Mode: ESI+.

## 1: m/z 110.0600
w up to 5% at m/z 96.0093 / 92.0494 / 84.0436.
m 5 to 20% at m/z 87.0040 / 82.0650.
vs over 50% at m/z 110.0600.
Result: Ion C6H8NO+, likely [M+H]+ of C6H7NO; structure open. It comes off at 385 s.

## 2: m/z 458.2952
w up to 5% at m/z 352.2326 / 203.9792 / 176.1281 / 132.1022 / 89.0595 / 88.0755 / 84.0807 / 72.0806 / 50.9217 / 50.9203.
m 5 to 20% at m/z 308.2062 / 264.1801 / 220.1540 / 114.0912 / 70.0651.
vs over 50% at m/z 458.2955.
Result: Ion C20H44NO10+, likely [M+H]+ of C20H43NO10; structure open. Estimated probability 0.81. It comes off at 386 s.
Peaks:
- m/z 458.2955 C20H44NO10+ precursor
- m/z 352.2326 C16H34NO7+
- m/z 308.2062 C14H30NO6+
- m/z 264.1801 C12H26NO5+
- m/z 220.1540 C10H22NO4+
- m/z 176.1281 C8H18NO3+
- m/z 132.1022 C6H14NO2+
- m/z 114.0912 C6H12NO+
- m/z 89.0595 C4H9O2+
- m/z 88.0755 C4H10NO+
- m/z 84.0807 C5H10N+
- m/z 72.0806 C4H10N+
- m/z 70.0651 C4H8N+
Ranked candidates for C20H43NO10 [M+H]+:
- OCCOCCOCCOCCNCCOCCOCCOCCOCCOCCO (0.34)
- OCCOCCOCCOCCOCCNCCOCCOCCOCCOCCO (0.16)
- not listed (0.50)

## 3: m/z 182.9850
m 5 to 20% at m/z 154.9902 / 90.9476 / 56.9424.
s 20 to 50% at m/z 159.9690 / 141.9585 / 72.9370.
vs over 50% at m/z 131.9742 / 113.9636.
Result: Likely inorganic or metal-containing ion. Estimated probability 0.80. It comes off at 390 s.

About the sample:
Organism: Komagataella phaffii
MS platform: Q Exactive HF
Preparation in this study: Acquity HSS T3 reverse phase column (2.1 x 150 mm, 1.8 um); A: water 0.1% formic acid, B: 95% acetonitrile; Q Exactive HF, DDA, positive mode.
Method: reverse phase, positive mode, DDA, Q Exactive HF
Dataset: Komagataella phaffii metabolites RP ACN
Repository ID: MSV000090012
